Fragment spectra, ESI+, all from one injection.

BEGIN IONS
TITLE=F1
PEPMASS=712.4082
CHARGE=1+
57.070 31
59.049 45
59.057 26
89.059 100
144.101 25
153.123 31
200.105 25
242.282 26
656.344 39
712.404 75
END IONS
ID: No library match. Candidate ion formulas, none certain: C33H62NO15+ (score 0.21, explains 77%). Losses from the precursor: C4H8 to 656.344. Fragments with one fitting formula: 89.059 C4H9O2+, 59.049 C3H7O+, 57.070 C4H9+. It comes off at 165 s.

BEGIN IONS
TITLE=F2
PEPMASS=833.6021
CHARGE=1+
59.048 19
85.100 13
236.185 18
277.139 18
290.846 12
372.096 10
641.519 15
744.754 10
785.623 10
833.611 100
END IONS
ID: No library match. No confident formula. Fragments with one fitting formula: 85.100 C6H13+, 59.048 C3H7O+. It comes off at 213 s.

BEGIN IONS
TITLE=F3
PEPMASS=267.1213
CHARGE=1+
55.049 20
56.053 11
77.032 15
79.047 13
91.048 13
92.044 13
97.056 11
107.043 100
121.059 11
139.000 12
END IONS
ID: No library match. No confident formula. It comes off at 123 s.

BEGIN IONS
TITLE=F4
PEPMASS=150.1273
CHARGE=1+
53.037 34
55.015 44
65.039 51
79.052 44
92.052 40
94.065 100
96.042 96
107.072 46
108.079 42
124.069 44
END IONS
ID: Main product ions: 108.079 C7H10N+, 94.065 C6H8N+, 65.039 C5H5+, 53.037 C4H5+. Ion formula C10H16N+; adduct and structure open. Some main peaks are unassigned, so the spectrum may be mixed. It comes off at 113 s.

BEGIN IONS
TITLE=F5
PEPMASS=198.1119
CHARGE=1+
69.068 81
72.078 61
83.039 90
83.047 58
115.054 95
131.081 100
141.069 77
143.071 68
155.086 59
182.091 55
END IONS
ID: Ion formula probably C10H16NO3+. Some main peaks are unassigned, so the spectrum may be mixed. It comes off at 114 s.

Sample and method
Sample origin: Antarctic bacteria
Instrument: Agilent QTOF
Title: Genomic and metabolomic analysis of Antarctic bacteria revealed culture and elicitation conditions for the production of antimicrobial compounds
